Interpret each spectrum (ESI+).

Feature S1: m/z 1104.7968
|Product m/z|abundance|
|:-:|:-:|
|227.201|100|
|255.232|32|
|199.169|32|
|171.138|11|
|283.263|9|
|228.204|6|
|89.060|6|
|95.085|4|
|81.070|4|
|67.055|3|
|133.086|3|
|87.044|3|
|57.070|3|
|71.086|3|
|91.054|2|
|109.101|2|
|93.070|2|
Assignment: By mass alone: 171.138 C10H19O2+, 89.060 C4H9O2+. No formula scored well. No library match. Retention time: 9.2 min.

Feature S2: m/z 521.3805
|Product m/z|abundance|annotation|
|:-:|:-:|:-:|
|521.382|100|C29H54NaO6+ (precursor)|
|461.360|46|C27H50NaO4+ loss of C2H4O2|
|339.326|29|C22H43O2+|
|311.293|22|C20H39O2+|
|340.330|12||
|87.044|10|C4H7O2+|
|312.296|10||
|401.339|9|C25H46NaO2+|
|462.362|7||
|83.010|3|C2H4NaO2+|
|89.060|3||
|57.070|3|C4H9+|
|479.323|2||
|71.086|2|C5H11+|
|283.263|2|C18H35O2+|
|95.086|1||
|83.086|1||
|69.070|1||
|97.101|1||
|59.050|1||
Assignment: Likely formula C29H54O6 ([M+Na]+, ion C29H54NaO6+). Retention time: 9.0 min.

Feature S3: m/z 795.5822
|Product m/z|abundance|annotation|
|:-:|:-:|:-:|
|199.169|100|C12H23O2+|
|227.201|98|C14H27O2+|
|171.138|95|C10H19O2+|
|255.232|84|C16H31O2+|
|57.070|12|C4H9+|
|89.060|10|C4H9O2+|
|59.050|10|C3H7O+|
|95.086|8|C7H11+|
|81.070|7|C6H9+|
|71.086|7|C5H11+|
|228.204|6||
|200.173|5||
|67.055|5|C5H7+|
|133.086|5||
|109.101|5|C8H13+|
|256.235|5||
|87.044|5|C4H7O2+|
|172.142|4||
|85.101|4||
|117.091|3||
|283.264|3||
|93.070|3||
|69.070|2||
|73.029|2||
|213.149|2||
|91.054|2||
|83.086|2||
|107.085|2||
Assignment: [M+H]+ of C42H82O13; a weak lead is CCCCCCCCCCCC(=O)OCCOCCOCCOCCOCCOCCOCCOCCOCCOCCOC(=O)CCCCCCCCC or something close to it. Retention time: 9.0 min.
Candidates for C42H82O13 [M+H]+, with the chance of each: 64% CCCCCCCCCCCC(=O)OCCOCCOCCOCCOCCOCCOCCOCCOCCOCCOC(=O)CCCCCCCCC | 36% none of these

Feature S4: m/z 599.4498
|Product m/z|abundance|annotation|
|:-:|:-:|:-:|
|599.449|100|C32H64NaO8+ (precursor)|
|59.050|3|C3H7O+|
|171.138|2|C10H19O2+|
|283.263|1|C18H35O2+|
|287.146|1|C12H24NaO6+|
Assignment: Tentative composition C32H64NaO8+. Retention time: 9.2 min.

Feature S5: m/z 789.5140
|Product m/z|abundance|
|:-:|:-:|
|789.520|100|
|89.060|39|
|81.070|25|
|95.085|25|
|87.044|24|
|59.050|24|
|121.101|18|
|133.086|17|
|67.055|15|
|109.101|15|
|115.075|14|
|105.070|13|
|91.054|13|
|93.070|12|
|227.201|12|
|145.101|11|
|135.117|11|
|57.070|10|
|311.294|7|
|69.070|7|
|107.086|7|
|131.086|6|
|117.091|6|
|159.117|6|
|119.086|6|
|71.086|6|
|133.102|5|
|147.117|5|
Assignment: By mass alone: 159.117 C12H15+, 147.117 C11H15+, 145.101 C11H13+, 135.117 C10H15+, 131.086 C10H11+, 121.101 C9H13+, 119.086 C9H11+, 117.091 C6H13O2+, 115.075 C6H11O2+, 109.101 C8H13+, 107.086 C8H11+, 105.070 C8H9+, 95.085 C7H11+, 93.070 C7H9+, 91.054 C7H7+, 89.060 C4H9O2+, 87.044 C4H7O2+, 81.070 C6H9+, 71.086 C5H11+, 69.070 C5H9+, 67.055 C5H7+, 59.050 C3H7O+, 57.070 C4H9+. No formula scored well. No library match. Retention time: 9.0 min.

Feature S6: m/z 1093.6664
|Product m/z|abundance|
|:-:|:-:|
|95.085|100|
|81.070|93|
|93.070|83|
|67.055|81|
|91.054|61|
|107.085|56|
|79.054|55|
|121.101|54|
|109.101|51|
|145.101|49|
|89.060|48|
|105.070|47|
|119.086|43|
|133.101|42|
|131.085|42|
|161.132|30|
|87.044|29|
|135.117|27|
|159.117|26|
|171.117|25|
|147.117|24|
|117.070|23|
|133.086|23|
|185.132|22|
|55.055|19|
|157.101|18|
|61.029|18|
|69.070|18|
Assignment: By mass alone: 171.117 C13H15+, 161.132 C12H17+, 159.117 C12H15+, 157.101 C12H13+, 147.117 C11H15+, 145.101 C11H13+, 135.117 C10H15+, 131.085 C10H11+, 121.101 C9H13+, 119.086 C9H11+, 117.070 C9H9+, 109.101 C8H13+, 107.085 C8H11+, 105.070 C8H9+, 95.085 C7H11+, 93.070 C7H9+, 91.054 C7H7+, 89.060 C4H9O2+, 87.044 C4H7O2+, 81.070 C6H9+, 79.054 C6H7+, 69.070 C5H9+, 67.055 C5H7+, 61.029 C2H5O2+, 55.055 C4H7+. No formula scored well. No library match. Retention time: 9.0 min.

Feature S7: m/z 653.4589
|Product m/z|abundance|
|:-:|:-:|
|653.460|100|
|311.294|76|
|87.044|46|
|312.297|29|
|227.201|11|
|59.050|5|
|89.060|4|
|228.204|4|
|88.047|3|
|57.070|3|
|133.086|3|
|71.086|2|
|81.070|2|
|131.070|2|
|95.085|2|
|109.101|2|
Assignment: By mass alone: 89.060 C4H9O2+, 87.044 C4H7O2+, 59.050 C3H7O+. No formula scored well. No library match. Retention time: 9.0 min.

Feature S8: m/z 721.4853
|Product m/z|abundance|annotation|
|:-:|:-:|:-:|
|721.485|100|C39H70NaO10+ (precursor)|
|89.060|59||
|311.292|48||
|661.466|42|C37H66NaO8+ loss of C2H4O2|
|227.201|39|C14H27O2+|
|133.086|36||
|541.424|35|C33H58NaO4+|
|59.050|35|C3H7O+|
|601.449|32||
|95.086|31|C7H11+|
|255.232|29|C16H31O2+|
|81.070|26|C6H9+|
|87.044|25|C4H7O2+|
|57.071|24|C4H9+|
|109.101|22|C8H13+|
|67.055|22|C5H7+|
|171.138|22|C10H19O2+|
|123.117|19|C9H15+|
|71.086|19|C5H11+|
|97.101|18|C7H13+|
|481.402|18|C31H54NaO2+|
|199.170|17|C12H23O2+|
|69.070|16|C5H9+|
|199.134|14||
|83.086|14|C6H11+|
|113.060|10|C6H9O2+|
|283.262|9|C18H35O2+|
|310.282|9||
Assignment: Tentative composition C39H70NaO10+. The call may need more than this one scan. Retention time: 9.0 min.

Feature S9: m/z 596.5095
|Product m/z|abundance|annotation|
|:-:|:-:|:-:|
|89.060|100||
|133.086|53||
|71.086|24|C5H11+|
|312.297|24||
|57.070|23|C4H9+|
|85.101|20|C6H13+|
|311.294|16|C20H39O2+|
|177.112|15||
|97.101|8|C7H13+|
|327.201|7|C14H31O8+|
|73.065|6|C4H9O+|
|313.300|6||
|83.086|5|C6H11+|
|579.485|4|C32H67O8+ loss of NH3|
|117.091|4|C6H13O2+|
|111.117|4|C8H15+|
|87.044|4||
|447.346|3||
|69.070|3||
|227.201|3||
|341.342|3||
|99.117|3||
|59.050|3||
|107.070|2||
|283.174|2||
Assignment: [M+NH4]+ of C32H66O8; a weak lead is CCCCCCCCCCCCCCCCCCOCCOCCOCCOCCOCCOCCOCCO or something close to it. Class: Organooxygen compounds. Retention time: 9.0 min.
Candidates for C32H66O8 [M+NH4]+, with the chance of each: 50% CCCCCCCCCCCCCCCCCCOCCOCCOCCOCCOCCOCCOCCO | 50% none of these

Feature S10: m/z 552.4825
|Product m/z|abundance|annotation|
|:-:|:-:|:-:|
|89.060|100||
|133.086|51||
|312.297|41||
|71.086|23|C5H11+|
|57.070|22|C4H9+|
|311.294|22||
|85.101|17|C6H13+|
|177.112|14||
|313.300|11||
|283.175|10|C12H27O7+|
|535.457|8|C30H63O7+ loss of NH3|
|97.101|6|C7H13+|
|73.065|5|C4H9O+|
|83.086|5|C6H11+|
|111.117|5|C8H15+|
|69.070|4|C5H9+|
|447.350|4||
|227.200|4||
|117.091|3||
|87.044|3||
|107.070|2||
|341.342|2||
|95.085|2||
|99.117|2||
Assignment: [M+NH4]+ of C30H62O7; a weak lead is CCCCCCCCCCCCCCCCCCOCCOCCOCCOCCOCCOCCO or something close to it. Class: Organooxygen compounds. Retention time: 9.0 min.
Candidates for C30H62O7 [M+NH4]+, with the chance of each: 65% CCCCCCCCCCCCCCCCCCOCCOCCOCCOCCOCCOCCO | 35% none of these

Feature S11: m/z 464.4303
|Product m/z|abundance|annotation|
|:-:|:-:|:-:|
|89.060|100||
|133.086|37||
|195.123|31|C8H19O5+|
|71.086|22|C5H11+|
|57.070|21|C4H9+|
|447.404|19|C26H55O5+ loss of NH3|
|85.101|16|C6H13+|
|177.112|8||
|107.070|7|C4H11O3+|
|151.096|6|C6H15O4+|
|97.101|4|C7H13+|
|73.065|3||
|83.086|3||
|448.408|3||
|447.347|3||
|111.117|2||
|69.070|2||
|99.117|2||
Assignment: [M+NH4]+ of C26H54O5; a weak lead is 2-[2-[2-(2-octadecoxyethoxy)ethoxy]ethoxy]ethanol, CCCCCCCCCCCCCCCCCCOCCOCCOCCOCCO or something close to it. Class: Organooxygen compounds. Retention time: 9.1 min.
Candidates for C26H54O5 [M+NH4]+, with the chance of each: 68% 2-[2-[2-(2-octadecoxyethoxy)ethoxy]ethoxy]ethanol, CCCCCCCCCCCCCCCCCCOCCOCCOCCOCCO | 32% none of these

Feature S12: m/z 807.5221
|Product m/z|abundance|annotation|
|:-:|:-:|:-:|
|95.086|100|C7H11+|
|81.070|99|C6H9+|
|67.055|64|C5H7+|
|109.101|62|C8H13+|
|807.521|57|C43H76NaO12+ (precursor)|
|121.101|57|C9H13+|
|89.060|46||
|93.070|45|C7H9+|
|135.117|37|C10H15+|
|79.055|30|C6H7+|
|107.085|30|C8H11+|
|123.117|29|C9H15+|
|283.263|28|C18H35O2+|
|133.101|27||
|87.044|24|C4H7O2+|
|83.086|23|C6H11+|
|147.117|23|C11H15+|
|567.439|23|C35H60NaO4+|
|627.464|22||
|69.070|22|C5H9+|
|59.050|22|C3H7O+|
|105.070|22|C8H9+|
|71.086|21|C5H11+|
|133.086|20||
|687.477|19||
|227.200|19|C14H27O2+|
|97.101|19|C7H13+|
|149.133|18|C11H17+|
Assignment: Tentative composition C43H76NaO12+. Retention time: 9.0 min.

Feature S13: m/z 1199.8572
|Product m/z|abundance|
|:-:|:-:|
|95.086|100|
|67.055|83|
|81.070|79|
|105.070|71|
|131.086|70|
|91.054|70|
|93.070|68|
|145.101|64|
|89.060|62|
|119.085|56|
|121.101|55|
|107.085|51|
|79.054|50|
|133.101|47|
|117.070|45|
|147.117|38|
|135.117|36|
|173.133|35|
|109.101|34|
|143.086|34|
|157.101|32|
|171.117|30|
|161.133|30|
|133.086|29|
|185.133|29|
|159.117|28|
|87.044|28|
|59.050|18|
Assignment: By mass alone: 171.117 C13H15+, 161.133 C12H17+, 159.117 C12H15+, 157.101 C12H13+, 147.117 C11H15+, 145.101 C11H13+, 143.086 C11H11+, 135.117 C10H15+, 131.086 C10H11+, 121.101 C9H13+, 119.085 C9H11+, 117.070 C9H9+, 109.101 C8H13+, 107.085 C8H11+, 105.070 C8H9+, 95.086 C7H11+, 93.070 C7H9+, 91.054 C7H7+, 89.060 C4H9O2+, 87.044 C4H7O2+, 81.070 C6H9+, 79.054 C6H7+, 67.055 C5H7+, 59.050 C3H7O+. No formula scored well. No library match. Retention time: 9.1 min.

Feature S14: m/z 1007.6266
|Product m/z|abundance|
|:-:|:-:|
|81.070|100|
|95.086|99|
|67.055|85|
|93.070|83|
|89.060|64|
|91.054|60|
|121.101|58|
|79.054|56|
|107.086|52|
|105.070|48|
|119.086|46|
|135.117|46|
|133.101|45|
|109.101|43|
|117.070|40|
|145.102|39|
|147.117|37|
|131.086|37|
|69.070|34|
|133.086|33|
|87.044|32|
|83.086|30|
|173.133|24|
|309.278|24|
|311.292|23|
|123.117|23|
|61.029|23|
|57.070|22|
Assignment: By mass alone: 173.133 C13H17+, 147.117 C11H15+, 145.102 C11H13+, 135.117 C10H15+, 131.086 C10H11+, 123.117 C9H15+, 121.101 C9H13+, 119.086 C9H11+, 117.070 C9H9+, 109.101 C8H13+, 107.086 C8H11+, 105.070 C8H9+, 95.086 C7H11+, 93.070 C7H9+, 91.054 C7H7+, 89.060 C4H9O2+, 87.044 C4H7O2+, 83.086 C6H11+, 81.070 C6H9+, 79.054 C6H7+, 69.070 C5H9+, 67.055 C5H7+, 61.029 C2H5O2+, 57.070 C4H9+. No formula scored well. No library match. Retention time: 9.1 min.

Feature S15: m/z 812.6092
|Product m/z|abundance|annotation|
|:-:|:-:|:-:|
|199.169|100|C12H23O2+|
|227.201|93|C14H27O2+|
|171.138|14|C10H19O2+|
|255.232|12|C16H31O2+|
|228.204|5||
|200.172|5||
|57.070|3||
|95.085|2||
|71.086|2||
Assignment: Likely CCCCCCCCCCCC(=O)OCCOCCOCCOCCOCCOCCOCCOCCOCCOCCOC(=O)CCCCCCCCC or a close isomer (C42H82O13, [M+NH4]+). Retention time: 9.0 min.
Candidates for C42H82O13 [M+NH4]+, with the chance of each: 76% CCCCCCCCCCCC(=O)OCCOCCOCCOCCOCCOCCOCCOCCOCCOCCOC(=O)CCCCCCCCC | 24% none of these

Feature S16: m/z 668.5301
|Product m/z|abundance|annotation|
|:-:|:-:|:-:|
|311.294|100|C20H39O2+|
|103.075|15|C5H11O2+|
|59.050|15|C3H7O+|
|312.297|8||
|147.102|4||
|89.060|3||
Assignment: Likely CCCCCCCCCCCCCCCCCC(=O)OCCOCCOCCOCCOCCOCCOCCOCCOC or a close isomer (C35H70O10, [M+NH4]+). Retention time: 9.0 min.
Candidates for C35H70O10 [M+NH4]+, with the chance of each: 70% CCCCCCCCCCCCCCCCCC(=O)OCCOCCOCCOCCOCCOCCOCCOCCOC | 30% none of these

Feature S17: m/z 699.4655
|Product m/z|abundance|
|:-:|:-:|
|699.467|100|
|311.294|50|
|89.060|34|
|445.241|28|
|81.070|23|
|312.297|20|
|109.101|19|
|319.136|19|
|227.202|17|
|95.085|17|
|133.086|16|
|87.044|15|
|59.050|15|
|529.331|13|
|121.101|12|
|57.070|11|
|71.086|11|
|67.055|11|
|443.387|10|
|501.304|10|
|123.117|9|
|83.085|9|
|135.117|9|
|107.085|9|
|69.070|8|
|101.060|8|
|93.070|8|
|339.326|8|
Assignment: By mass alone: 135.117 C10H15+, 123.117 C9H15+, 121.101 C9H13+, 109.101 C8H13+, 107.085 C8H11+, 101.060 C5H9O2+, 95.085 C7H11+, 93.070 C7H9+, 89.060 C4H9O2+, 87.044 C4H7O2+, 83.085 C6H11+, 81.070 C6H9+, 71.086 C5H11+, 69.070 C5H9+, 67.055 C5H7+, 59.050 C3H7O+, 57.070 C4H9+. No formula scored well. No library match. Retention time: 9.0 min.

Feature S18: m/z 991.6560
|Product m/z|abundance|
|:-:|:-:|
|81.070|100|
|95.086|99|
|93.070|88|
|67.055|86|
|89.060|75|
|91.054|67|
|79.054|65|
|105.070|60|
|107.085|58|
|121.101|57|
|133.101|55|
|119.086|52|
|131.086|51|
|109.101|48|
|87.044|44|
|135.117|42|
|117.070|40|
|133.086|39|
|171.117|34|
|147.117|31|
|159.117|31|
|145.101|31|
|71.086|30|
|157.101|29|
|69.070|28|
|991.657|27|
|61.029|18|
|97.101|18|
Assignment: By mass alone: 171.117 C13H15+, 159.117 C12H15+, 157.101 C12H13+, 147.117 C11H15+, 145.101 C11H13+, 135.117 C10H15+, 131.086 C10H11+, 121.101 C9H13+, 119.086 C9H11+, 117.070 C9H9+, 109.101 C8H13+, 107.085 C8H11+, 105.070 C8H9+, 97.101 C7H13+, 95.086 C7H11+, 93.070 C7H9+, 91.054 C7H7+, 89.060 C4H9O2+, 87.044 C4H7O2+, 81.070 C6H9+, 79.054 C6H7+, 71.086 C5H11+, 69.070 C5H9+, 67.055 C5H7+, 61.029 C2H5O2+. No formula scored well. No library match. Retention time: 9.2 min.

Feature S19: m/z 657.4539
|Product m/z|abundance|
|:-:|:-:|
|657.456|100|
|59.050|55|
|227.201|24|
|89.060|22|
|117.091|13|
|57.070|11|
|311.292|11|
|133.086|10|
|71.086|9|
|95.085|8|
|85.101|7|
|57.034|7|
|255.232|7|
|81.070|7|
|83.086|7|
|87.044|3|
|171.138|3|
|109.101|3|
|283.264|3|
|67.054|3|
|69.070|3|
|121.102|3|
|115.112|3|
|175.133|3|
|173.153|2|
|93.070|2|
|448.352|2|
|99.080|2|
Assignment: By mass alone: 171.138 C10H19O2+, 117.091 C6H13O2+, 109.101 C8H13+, 95.085 C7H11+, 89.060 C4H9O2+, 87.044 C4H7O2+, 85.101 C6H13+, 83.086 C6H11+, 81.070 C6H9+, 71.086 C5H11+, 69.070 C5H9+, 67.054 C5H7+, 59.050 C3H7O+, 57.070 C4H9+, 57.034 C3H5O+. No formula scored well. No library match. Retention time: 9.1 min.

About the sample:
Organism or sample type: Homo sapiens
Mass spectrometer: Q Exactive
Study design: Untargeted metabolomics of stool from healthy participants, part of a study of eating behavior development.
Extract: ethanol-water (9:1)
Clinical group: healthy
Material: stool
Method: C18 RP-UHPLC, Q Exactive, positive mode
Study: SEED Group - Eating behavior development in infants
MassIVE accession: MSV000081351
